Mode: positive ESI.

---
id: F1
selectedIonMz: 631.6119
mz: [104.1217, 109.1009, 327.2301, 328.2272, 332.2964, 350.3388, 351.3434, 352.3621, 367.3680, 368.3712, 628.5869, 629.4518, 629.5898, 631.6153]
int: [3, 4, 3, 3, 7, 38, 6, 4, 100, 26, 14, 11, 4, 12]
assignment: [null, "C8H13+", null, null, "C22H38NO+", "C23H44NO+", null, null, "C23H47N2O+", null, null, null, null, "C41H79N2O2+ precursor"]
Interpretation: [M+H]+ of C41H78N2O2; a weak lead is N-[5-[[(Z)-octadec-9-enoyl]amino]pentyl]octadec-9-enamide, CCCCCCCCC=CCCCCCCCC(=O)NCCCCCNC(=O)CCCCCCCC=CCCCCCCCC or something close to it. Confidence 0.59. RT = 630 s.
Candidates for C41H78N2O2 [M+H]+, with the chance of each: N-[5-[[(Z)-octadec-9-enoyl]amino]pentyl]octadec-9-enamide, CCCCCCCCC=CCCCCCCCC(=O)NCCCCCNC(=O)CCCCCCCC=CCCCCCCCC (0.59); something else (0.41)

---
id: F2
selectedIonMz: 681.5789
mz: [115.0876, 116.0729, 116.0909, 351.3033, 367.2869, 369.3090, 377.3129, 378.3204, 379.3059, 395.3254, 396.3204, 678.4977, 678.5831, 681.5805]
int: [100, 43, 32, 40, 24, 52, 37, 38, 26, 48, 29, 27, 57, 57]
assignment: ["C5H11N2O+", null, null, "C26H39+", null, "C21H41N2O3+", null, "C20H44NO5+", "C20H43O6+", "C23H43N2O3+", null, null, null, "C40H77N2O6+ precursor"]
Interpretation: Tentative composition C40H77N2O6+. Confidence 0.58. RT = 691 s.
Candidates for C40H76N2O6 [M+H]+, with the chance of each: CCCCCCCCCCCCCC(CC(=O)NC(CCCN)C(=O)O)OC(=O)C(O)CCCCCCCCC1CC1CCCCCC (0.29); CCCCCCCCCCCCCC(CC(=O)NC(CCCN)C(=O)O)OC(=O)CC(O)CCCCCCCC1CC1CCCCCC (0.07); something else (0.64)

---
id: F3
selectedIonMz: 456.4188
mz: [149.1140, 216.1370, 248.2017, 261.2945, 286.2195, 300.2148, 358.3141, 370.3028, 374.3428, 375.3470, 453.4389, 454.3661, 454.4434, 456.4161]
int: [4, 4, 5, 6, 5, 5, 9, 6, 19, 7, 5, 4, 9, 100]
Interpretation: Tentative composition C31H54NO+. RT = 652 s

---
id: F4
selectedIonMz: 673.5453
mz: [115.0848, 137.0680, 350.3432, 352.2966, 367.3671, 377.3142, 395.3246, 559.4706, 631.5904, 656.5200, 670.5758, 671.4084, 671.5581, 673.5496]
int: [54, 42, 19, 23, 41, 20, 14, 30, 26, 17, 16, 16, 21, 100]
assignment: [null, "C5H10N2NaO+", "C23H44NO+", null, "C23H47N2O+", null, null, null, null, "C39H71NNaO5+ (NH3 lost)", null, null, null, "C39H74N2NaO5+ precursor"]
Interpretation: Tentative composition C39H74N2NaO5+. Another ion of the same compound would help confirm this. Confidence 0.51. RT = 629 s

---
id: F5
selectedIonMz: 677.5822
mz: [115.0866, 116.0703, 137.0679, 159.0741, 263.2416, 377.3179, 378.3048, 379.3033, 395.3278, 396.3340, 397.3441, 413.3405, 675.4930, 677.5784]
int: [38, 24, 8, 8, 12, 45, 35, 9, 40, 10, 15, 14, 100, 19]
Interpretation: Fragments with one fitting formula: 116.0703 C5H10NO2+, 115.0866 C5H11N2O+. Formula: undetermined. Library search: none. RT = 681 s

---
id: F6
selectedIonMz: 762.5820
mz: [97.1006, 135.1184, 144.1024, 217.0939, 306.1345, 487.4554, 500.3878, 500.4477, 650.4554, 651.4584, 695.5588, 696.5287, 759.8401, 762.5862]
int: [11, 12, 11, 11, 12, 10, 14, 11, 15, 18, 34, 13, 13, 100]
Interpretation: Fragments with one fitting formula: 144.1024 C7H14NO2+, 97.1006 C7H13+. Formula: undetermined. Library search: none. RT = 652 s

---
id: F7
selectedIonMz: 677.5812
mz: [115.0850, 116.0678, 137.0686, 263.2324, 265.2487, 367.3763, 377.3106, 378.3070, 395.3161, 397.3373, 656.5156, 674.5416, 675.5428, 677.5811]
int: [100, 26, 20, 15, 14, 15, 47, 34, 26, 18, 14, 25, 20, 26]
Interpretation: Fragments with one fitting formula: 115.0850 C5H11N2O+. Formula: undetermined. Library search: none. RT = 593 s

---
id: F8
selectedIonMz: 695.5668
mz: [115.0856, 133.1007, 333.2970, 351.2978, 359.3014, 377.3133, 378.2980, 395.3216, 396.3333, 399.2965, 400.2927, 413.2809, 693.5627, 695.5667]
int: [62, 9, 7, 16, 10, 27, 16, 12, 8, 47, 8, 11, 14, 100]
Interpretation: Fragments with one fitting formula: 133.1007 C10H13+, 115.0856 C5H11N2O+. Formula: undetermined. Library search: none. RT = 651 s

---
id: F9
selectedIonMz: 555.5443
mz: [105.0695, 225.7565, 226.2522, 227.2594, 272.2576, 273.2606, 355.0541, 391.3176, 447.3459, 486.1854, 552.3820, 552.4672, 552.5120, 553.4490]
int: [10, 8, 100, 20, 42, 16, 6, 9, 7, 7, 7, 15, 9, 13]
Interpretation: Fragments with one fitting formula: 105.0695 C8H9+. Ranked ion formulas (unconfirmed): C34H71N2O3+ 0.46. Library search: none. RT = 596 s

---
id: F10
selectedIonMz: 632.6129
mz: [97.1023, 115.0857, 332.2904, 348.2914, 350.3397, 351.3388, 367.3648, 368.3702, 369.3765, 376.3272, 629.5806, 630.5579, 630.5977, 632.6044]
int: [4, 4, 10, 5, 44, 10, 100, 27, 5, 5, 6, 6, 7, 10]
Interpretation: [M+H]+ of C41H78N2O2; a weak lead is N-[5-[[(Z)-octadec-9-enoyl]amino]pentyl]octadec-9-enamide, CCCCCCCCC=CCCCCCCCC(=O)NCCCCCNC(=O)CCCCCCCC=CCCCCCCCC or something close to it. What was isolated is the M+1 isotope of that ion. Confidence 0.51. RT = 629 s

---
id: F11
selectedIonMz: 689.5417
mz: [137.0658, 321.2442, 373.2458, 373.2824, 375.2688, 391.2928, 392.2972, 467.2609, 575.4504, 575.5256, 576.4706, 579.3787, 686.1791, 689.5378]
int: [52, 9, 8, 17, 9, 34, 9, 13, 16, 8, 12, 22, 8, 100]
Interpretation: Formula: undetermined. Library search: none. RT = 601 s

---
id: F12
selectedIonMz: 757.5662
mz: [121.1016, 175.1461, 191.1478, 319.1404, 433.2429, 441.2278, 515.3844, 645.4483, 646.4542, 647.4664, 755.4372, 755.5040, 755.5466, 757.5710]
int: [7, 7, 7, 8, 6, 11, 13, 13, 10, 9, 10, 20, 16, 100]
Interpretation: Fragments with one fitting formula: 121.1016 C9H13+. Formula: undetermined. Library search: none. RT = 603 s

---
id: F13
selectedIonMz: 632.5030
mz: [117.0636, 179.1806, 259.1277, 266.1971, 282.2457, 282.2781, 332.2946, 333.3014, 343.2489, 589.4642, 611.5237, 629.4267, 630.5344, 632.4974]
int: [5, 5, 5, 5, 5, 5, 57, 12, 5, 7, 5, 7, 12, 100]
assignment: [null, null, "C14H20NaO3+", null, null, "C18H36NO+", "C22H38NO+", null, null, null, null, null, null, "C40H67NNaO3+ precursor"]
Interpretation: Tentative composition C40H67NNaO3+. Another ion of the same compound would help confirm this. Confidence 0.73. RT = 609 s

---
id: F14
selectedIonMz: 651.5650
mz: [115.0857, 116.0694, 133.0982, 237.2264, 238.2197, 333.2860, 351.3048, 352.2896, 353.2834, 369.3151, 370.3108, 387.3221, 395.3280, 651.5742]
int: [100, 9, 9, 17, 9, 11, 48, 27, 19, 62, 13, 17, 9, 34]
assignment: ["C5H11N2O+", "C5H10NO2+", "C5H13N2O2+", null, null, null, "C26H39+", null, "C25H37O+", null, null, "C21H43N2O4+", "C23H43N2O3+", null]
Interpretation: Tentative composition C39H75N2O5+. Confidence 0.60. RT = 679 s.
Candidates for C39H74N2O5 [M+H]+, with the chance of each: CCCCCCCCC=CCCCCCCCC(=O)OC(CCCCCCCC)CCCCCCC(=O)NC(CCCN)C(=O)O (0.19); something else (0.81)

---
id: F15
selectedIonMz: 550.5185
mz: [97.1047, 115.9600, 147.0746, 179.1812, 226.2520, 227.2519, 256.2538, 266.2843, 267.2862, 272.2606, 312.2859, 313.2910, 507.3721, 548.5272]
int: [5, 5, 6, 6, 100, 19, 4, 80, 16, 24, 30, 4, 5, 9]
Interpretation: Ranked ion formulas (unconfirmed): C35H68NO3+ 0.17. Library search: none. RT = 626 s

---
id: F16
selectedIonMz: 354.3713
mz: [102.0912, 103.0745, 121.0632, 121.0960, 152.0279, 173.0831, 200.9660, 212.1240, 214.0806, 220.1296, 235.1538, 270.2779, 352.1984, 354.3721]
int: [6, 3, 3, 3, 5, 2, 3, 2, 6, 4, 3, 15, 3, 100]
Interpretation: Ion C23H48NO+, likely [M+H]+ of C23H47NO; structure open. RT = 561 s

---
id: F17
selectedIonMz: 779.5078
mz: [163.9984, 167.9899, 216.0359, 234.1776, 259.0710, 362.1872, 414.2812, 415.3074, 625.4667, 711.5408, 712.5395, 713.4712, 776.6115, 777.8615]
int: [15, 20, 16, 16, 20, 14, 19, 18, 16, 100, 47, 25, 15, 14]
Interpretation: Formula: undetermined. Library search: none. RT = 711 s

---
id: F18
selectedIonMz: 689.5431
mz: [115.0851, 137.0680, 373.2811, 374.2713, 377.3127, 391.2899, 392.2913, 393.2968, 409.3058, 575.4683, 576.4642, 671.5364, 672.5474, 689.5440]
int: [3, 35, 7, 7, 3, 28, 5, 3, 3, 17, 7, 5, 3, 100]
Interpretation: Mass differences fit H2O to 671.5364. Fragments with one fitting formula: 115.0851 C5H11N2O+. Ranked ion formulas (unconfirmed): C41H73N2O6+ 0.11. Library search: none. RT = 645 s

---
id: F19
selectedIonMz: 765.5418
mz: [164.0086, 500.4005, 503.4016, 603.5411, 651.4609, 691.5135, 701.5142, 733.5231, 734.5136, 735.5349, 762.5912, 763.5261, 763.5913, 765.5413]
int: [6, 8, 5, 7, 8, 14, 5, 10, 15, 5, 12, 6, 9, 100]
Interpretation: Mass differences fit CH2O to 735.5349. Formula: undetermined. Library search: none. RT = 643 s

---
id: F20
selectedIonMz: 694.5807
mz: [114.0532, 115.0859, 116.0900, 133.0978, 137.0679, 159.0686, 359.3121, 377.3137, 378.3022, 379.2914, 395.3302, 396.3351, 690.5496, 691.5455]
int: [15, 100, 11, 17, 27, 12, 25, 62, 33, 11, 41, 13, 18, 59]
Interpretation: Fragments with one fitting formula: 115.0859 C5H11N2O+. Formula: undetermined. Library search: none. RT = 656 s

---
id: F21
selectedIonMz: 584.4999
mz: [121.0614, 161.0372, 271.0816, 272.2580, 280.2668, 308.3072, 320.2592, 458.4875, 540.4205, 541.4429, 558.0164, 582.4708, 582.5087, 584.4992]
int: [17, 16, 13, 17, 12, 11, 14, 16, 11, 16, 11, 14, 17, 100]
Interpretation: Tentative composition C36H67NNaO3+. Another ion of the same compound would help confirm this. RT = 602 s

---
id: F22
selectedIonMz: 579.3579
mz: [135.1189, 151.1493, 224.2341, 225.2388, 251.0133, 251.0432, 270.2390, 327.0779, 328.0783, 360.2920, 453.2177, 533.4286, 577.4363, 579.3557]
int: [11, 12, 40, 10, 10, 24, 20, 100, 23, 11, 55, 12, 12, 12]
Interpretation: Tentative composition C36H52O4P+. RT = 570 s

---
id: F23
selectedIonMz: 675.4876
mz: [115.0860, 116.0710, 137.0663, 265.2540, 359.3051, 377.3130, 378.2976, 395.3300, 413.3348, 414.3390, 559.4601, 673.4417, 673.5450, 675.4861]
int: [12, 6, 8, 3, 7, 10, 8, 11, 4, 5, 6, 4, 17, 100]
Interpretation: Fragments with one fitting formula: 116.0710 C5H10NO2+, 115.0860 C5H11N2O+. Formula: undetermined. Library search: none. RT = 689 s

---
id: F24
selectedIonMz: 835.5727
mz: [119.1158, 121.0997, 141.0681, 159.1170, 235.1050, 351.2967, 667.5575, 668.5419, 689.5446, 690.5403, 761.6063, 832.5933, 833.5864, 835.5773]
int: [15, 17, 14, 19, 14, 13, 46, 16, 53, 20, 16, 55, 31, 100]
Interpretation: Fragments with one fitting formula: 159.1170 C12H15+. Formula: undetermined. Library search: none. RT = 593 s

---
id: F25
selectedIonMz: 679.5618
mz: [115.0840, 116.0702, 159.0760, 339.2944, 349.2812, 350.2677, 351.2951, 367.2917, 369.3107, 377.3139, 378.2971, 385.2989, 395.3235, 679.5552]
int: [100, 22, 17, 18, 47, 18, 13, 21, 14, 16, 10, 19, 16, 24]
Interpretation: Fragments with one fitting formula: 116.0702 C5H10NO2+. Formula: undetermined. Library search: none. RT = 566 s

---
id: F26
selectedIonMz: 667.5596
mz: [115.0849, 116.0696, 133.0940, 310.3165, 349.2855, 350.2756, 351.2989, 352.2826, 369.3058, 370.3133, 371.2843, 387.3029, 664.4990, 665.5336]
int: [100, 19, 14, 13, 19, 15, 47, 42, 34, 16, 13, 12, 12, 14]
assignment: ["C5H11N2O+", "C5H10NO2+", null, null, null, null, "C21H39N2O2+", "C21H38NO3+", null, null, null, null, null, null]
Interpretation: Ion C39H75N2O6+, likely [M+H]+ of C39H74N2O6; structure open. A better scan would help confirm this. Confidence 0.78. RT = 554 s

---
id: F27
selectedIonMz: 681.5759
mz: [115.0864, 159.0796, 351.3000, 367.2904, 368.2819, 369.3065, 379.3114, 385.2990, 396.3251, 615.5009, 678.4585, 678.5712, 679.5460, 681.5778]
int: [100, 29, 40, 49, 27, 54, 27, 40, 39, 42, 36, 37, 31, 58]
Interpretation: Tentative composition C40H77N2O6+. RT = 630 s

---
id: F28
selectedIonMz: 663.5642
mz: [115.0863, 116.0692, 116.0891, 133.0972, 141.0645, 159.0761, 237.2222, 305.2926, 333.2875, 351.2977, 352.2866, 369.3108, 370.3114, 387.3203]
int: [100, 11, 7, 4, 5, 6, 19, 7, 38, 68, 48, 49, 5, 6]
assignment: ["C5H11N2O+", "C5H10NO2+", null, null, "C6H9N2O2+", "C6H11N2O3+", "C16H29O+", "C20H37N2+", "C21H37N2O+", "C21H39N2O2+", null, "C21H41N2O3+", null, "C21H43N2O4+"]
Interpretation: Tentative composition C40H75N2O5+. Another ion of the same compound would help confirm this. Confidence 0.66. RT = 606 s

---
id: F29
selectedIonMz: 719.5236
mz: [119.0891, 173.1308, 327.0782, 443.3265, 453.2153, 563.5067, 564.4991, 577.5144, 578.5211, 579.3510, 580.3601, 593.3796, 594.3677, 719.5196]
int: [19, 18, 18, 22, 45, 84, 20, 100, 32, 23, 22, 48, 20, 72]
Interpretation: Tentative composition C39H76O9P+. RT = 585 s

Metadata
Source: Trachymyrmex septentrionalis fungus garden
MS platform: maXis
Preparation in this study: Fungus garden extracted with DCM:MeOH 2:1; UPLC on Kinetex 1.7 um C18 column (50x2.1 mm) with maXis Q-TOF (Bruker) ESI MS/MS.
Material: fungus garden
Extract: DCM:MeOH 2:1
Method: C18 UHPLC, maXis Q-TOF ESI
Project: 20180213 NSF FGA metadata MassIVE
MassIVE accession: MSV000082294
